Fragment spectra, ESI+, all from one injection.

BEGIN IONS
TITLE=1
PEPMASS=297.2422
83.0851 70 C6H11+
109.1009 97 C8H13+ (C10H20O3 lost)
121.1006 100 C9H13+ (C9H20O3 lost)
123.1143 81
137.1326 91 C10H17+ (C8H16O3 lost)
139.1116 97 C9H15O+ (C9H18O2 lost)
140.0568 75
279.2309 91 C18H31O2+ (H2O lost)
END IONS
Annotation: A weak lead: FA 18:2;O, C18H32O3, [M+H]+. The spectrum may be mixed. Elutes at 1.8 min. CE 30.

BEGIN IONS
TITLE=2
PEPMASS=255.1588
62.0599 94
95.0852 66 C7H11+ (C7H12O4 lost)
97.0648 35 C6H9O+ (C8H14O3 lost)
109.1012 100 C8H13+ (C6H10O4 lost)
111.0437 80 C6H7O2+ (C8H16O2 lost)
123.0802 49 C8H11O+ (C6H12O3 lost)
123.1171 45 C9H15+ (C5H8O4 lost)
167.1060 39 C10H15O2+ (C4H8O2 lost)
177.1640 43 C13H21+ (CH2O4 lost)
191.1808 37
203.0737 33
237.1837 38
END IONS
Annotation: Tentative composition C14H23O4+. The spectrum may be mixed. Elutes at 1.8 min. CE 30.

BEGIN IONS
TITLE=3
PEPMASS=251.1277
73.4783 70
123.0800 100 C8H11O+ (C6H8O3 lost)
133.0643 93 C9H9O+ (C5H10O3 lost)
174.6981 78
END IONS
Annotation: Tentative composition C14H19O4+. This scan alone may not settle the call. The spectrum may be mixed. Elutes at 1.8 min. CE 30.

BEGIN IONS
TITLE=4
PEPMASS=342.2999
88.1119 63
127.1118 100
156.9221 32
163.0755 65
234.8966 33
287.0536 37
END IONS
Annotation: Tentative composition C20H40NO3+. The spectrum may be mixed. Elutes at 1.8 min. CE 30.

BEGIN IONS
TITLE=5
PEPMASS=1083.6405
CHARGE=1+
184.0731 100 C5H15NO4P+
237.1618 5 C11H26O3P+
488.5254 4
524.3171 10
542.3245 59
END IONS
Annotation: Likely the lipid LPC 20:5 (C28H48NO7P, [2M+H]+). Another ion of the same compound would help confirm this. Elutes at 1.8 min. CE 30.

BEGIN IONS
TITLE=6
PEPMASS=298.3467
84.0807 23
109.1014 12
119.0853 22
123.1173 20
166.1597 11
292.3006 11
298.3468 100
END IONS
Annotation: Tentative composition C20H44N+. This scan alone may not settle the call. The spectrum may be mixed. Elutes at 1.8 min. CE 30.

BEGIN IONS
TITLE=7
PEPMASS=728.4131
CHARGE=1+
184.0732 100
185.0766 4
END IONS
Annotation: Tentative composition C35H64NNaO11P+. Elutes at 1.8 min. CE 30.

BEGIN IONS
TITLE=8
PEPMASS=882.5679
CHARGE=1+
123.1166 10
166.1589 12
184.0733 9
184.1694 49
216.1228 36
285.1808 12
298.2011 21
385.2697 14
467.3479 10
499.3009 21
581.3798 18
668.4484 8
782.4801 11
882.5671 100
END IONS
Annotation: Small ions: 166.1589 C11H20N+, 123.1166 C9H15+. Elutes at 1.8 min. CE 30.

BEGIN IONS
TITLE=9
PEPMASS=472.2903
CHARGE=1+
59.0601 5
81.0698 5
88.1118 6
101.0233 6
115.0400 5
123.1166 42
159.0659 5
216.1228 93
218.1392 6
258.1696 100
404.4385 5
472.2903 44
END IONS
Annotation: Small ions: 123.1166 C9H15+, 101.0233 C4H5O3+, 88.1118 C5H14N+. Elutes at 1.8 min. CE 30.

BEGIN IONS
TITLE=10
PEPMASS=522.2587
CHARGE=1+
64.9356 13
88.1118 24 C5H14N+
103.8944 13
120.9661 86
164.0080 62 C2H8NNaO4P+
359.2585 37
381.2413 54 C21H36NO3P+•
479.2152 100 C23H37NaO7P+ (C2H5N lost)
END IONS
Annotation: A weak lead: LPE 20:5, C25H42NO7P, [M+Na]+. Elutes at 1.8 min. CE 30.

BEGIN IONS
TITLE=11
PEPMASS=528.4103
67.0542 19 C5H7+
71.0854 20 C5H11+
72.0806 90
79.0704 17
81.0697 27 C6H9+
85.1007 23 C6H13+
88.1118 18
89.0595 84 C4H9O2+
95.0850 24 C7H11+
123.0809 21 C8H11O+
133.0856 100 C6H13O3+
170.0578 56 C8H10O4+•
177.1120 24 C8H17O4+
359.2573 60
END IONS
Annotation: Tentative composition C26H58NO9+. Elutes at 1.8 min. CE 30.

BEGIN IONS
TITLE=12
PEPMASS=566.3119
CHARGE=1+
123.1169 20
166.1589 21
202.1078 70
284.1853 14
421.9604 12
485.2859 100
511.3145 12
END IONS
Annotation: Tentative composition C28H48NNaO7P+. The selected precursor is its M+2 isotope peak. Elutes at 1.8 min. CE 30.

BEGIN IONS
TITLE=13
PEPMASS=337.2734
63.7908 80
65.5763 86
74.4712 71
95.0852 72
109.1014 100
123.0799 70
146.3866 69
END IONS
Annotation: Ion formula C21H37O3+; adduct and structure open. Some main peaks are unassigned, so the spectrum may be mixed. Elutes at 1.8 min. CE 30.

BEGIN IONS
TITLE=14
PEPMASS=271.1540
109.1015 86 C8H13+ (C6H10O5 lost)
123.0799 100 C8H11O+ (C6H12O4 lost)
149.1315 71 C11H17+ (C3H6O5 lost)
167.1064 81 C10H15O2+ (C4H8O3 lost)
198.1445 65
END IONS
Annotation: Tentative composition C14H23O5+. Another ion of the same compound would help confirm this. The spectrum may be mixed. Elutes at 1.8 min. CE 30.

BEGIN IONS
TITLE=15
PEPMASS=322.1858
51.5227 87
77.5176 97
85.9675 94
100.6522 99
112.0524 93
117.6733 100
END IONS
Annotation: Tentative composition C14H28NO7+. This scan alone may not settle the call. Some main peaks are unassigned, so the spectrum may be mixed. Elutes at 1.8 min. CE 30.

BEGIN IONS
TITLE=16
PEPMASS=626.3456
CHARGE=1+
71.2630 4
184.0733 100 C5H15NO4P+
298.1994 4
END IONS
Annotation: Likely the lipid PC 24:6;O (C32H52NO9P, [M+H]+). Elutes at 1.9 min. CE 30.

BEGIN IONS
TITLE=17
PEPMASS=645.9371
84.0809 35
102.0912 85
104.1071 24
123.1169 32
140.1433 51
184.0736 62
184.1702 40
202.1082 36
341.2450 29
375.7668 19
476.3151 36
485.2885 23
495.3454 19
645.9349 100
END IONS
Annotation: Small ions: 140.1433 C9H18N+, 123.1169 C9H15+, 104.1071 C5H14NO+, 102.0912 C5H12NO+, 84.0809 C5H10N+. Commonly read as 104.1071 (choline), 84.0809 (lysine or pipecolate immonium), though other structures fit. Elutes at 1.9 min. CE 30.

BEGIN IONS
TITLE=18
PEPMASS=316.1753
102.0913 100 C5H12NO+
111.0442 85 C6H7O2+
136.8863 32
216.1224 59 C10H18NO4+ (C5H8O2 lost)
221.7406 31
240.2561 32
256.2641 51
283.8588 30
293.9438 30
END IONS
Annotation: Tentative composition C15H26NO6+. The spectrum may be mixed. Elutes at 1.9 min. CE 30.

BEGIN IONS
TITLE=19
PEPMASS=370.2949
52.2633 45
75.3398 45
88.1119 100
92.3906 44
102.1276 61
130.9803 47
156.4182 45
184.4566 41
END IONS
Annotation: Tentative composition C21H40NO4+. Some main peaks are unassigned, so the spectrum may be mixed. The spectrum may be mixed. Elutes at 1.9 min. CE 30.

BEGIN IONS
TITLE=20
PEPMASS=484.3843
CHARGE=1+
71.0856 33 C5H11+
74.0656 15
85.1009 47 C6H13+
88.1119 18
89.0595 100 C4H9O2+
93.0990 16
133.0858 79 C6H13O3+
177.1131 29
222.2072 15
225.1122 42 C12H17O4+
263.1270 16
END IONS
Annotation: Tentatively CCCCCCCCCCOCCOCCOCCOCCOCCOCCOCCO or a related isomer (C24H50O8, [M+NH4]+). Class: Organooxygen compounds. The spectrum may be mixed. Elutes at 1.9 min. CE 30.
Chance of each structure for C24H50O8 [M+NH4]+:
- CCCCCCCCCCOCCOCCOCCOCCOCCOCCOCCO (0.65)
- other (0.35)

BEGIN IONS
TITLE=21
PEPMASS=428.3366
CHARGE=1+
85.0282 84 C4H5O2+
88.1121 56 C5H14N+
98.1269 37
309.6852 36
428.3357 100 C24H46NO5+ precursor
END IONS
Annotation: Tentative composition C24H46NO5+. Another ion of the same compound would help confirm this. The spectrum may be mixed. Elutes at 1.9 min. CE 30.

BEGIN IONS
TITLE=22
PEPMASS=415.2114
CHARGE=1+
88.1123 4
119.0853 100 C9H11+
END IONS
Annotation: Tentative composition C24H31O6+. Elutes at 1.9 min. CE 30.
Chance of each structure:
- Schizandrin, COc1cc2c(c(OC)c1OC)-c1c(cc(OC)c(OC)c1OC)CC(C)(O)C(C)C2 as [M+H-H2O]+ (0.30)
- Dimethyldibenzylidene sorbitol, Cc1ccc(C2OC3COC(c4ccc(C)c(C)c4)OC3C(C(O)CO)O2)cc1C as [M+H]+ (0.04)
- other (0.66)

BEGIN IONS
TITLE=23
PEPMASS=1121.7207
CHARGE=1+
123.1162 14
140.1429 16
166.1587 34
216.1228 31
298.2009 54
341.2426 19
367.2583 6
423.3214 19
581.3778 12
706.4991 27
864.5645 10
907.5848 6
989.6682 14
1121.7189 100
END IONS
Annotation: Small ions: 166.1587 C11H20N+, 140.1429 C9H18N+, 123.1162 C9H15+. Elutes at 1.9 min. CE 30.

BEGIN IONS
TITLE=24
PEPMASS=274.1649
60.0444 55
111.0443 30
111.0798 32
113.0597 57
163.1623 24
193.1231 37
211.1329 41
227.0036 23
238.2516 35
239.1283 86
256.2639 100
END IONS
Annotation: Ion formula C13H24NO5+; adduct and structure open. The spectrum may be mixed. Elutes at 1.9 min. CE 30.

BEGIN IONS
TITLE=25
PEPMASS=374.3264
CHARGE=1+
88.1119 8 C5H14N+
169.0849 7 C9H13O3+
171.1252 8
255.2317 100 C16H31O2+ (C5H13NO2 lost)
374.3258 26 C21H44NO4+ precursor
END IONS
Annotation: C21H44NO4+; most likely C21H44NO4 as [M]+. No structure assigned. The spectrum may be mixed. Elutes at 1.9 min. CE 30.
Chance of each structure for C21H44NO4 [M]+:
- bis(2-hydroxyethyl)-methyl-(2-tetradecanoyloxyethyl)azanium, CCCCCCCCCCCCCC(=O)OCC[N+](C)(CCO)CCO (0.42)
- other (0.58)

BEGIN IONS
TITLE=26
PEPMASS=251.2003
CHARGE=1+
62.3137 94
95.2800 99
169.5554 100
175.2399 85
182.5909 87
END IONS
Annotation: Ion formula C16H27O2+; adduct and structure open. This scan alone may not settle the call. Some main peaks are unassigned, so the spectrum may be mixed. The spectrum may be mixed. Elutes at 1.9 min. CE 30.

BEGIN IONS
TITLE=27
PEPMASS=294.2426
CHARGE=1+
62.0599 100 C2H8NO+
165.8462 14
224.9198 15
273.9604 16
294.2423 37 C18H32NO2+ precursor
END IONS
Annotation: Tentative composition C18H32NO2+. Elutes at 1.9 min. CE 30.

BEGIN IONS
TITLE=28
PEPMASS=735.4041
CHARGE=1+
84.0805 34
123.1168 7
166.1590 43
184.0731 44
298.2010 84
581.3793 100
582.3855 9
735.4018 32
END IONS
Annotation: Small ions: 166.1590 C11H20N+, 123.1168 C9H15+, 84.0805 C5H10N+. Commonly read as 84.0805 (lysine or pipecolate immonium), though other structures fit. Elutes at 1.9 min. CE 30.

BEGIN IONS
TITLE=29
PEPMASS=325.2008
95.0854 24 C7H11+
109.1009 55 C8H13+
121.1008 25 C9H13+
123.0807 43 C8H11O+
127.1115 100 C8H15O+ (C10H14O4 lost)
163.1498 23
203.1777 24
220.9967 23
END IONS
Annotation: Tentative composition C18H29O5+. The spectrum may be mixed. Elutes at 1.9 min. CE 30.
Chance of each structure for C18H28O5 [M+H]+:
- Hymeglusin, CC(=CC(=O)O)C=C(C)CC(C)CCCCC1OC(=O)C1CO (0.18)
- other (0.82)

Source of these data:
Organism: Caenorhabditis elegans
MS platform: Thermo Orbitrap ID-X Tribrid
Study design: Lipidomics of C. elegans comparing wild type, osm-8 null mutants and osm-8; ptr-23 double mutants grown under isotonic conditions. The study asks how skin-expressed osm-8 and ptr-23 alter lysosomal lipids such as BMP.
Genotype: wild type
Medium: NGM plates with OP50, 51 mM NaCl
Time: day 1 adult
Method: positive mode lipidomics, C18
Material: whole worms (day 1 adults)
Title: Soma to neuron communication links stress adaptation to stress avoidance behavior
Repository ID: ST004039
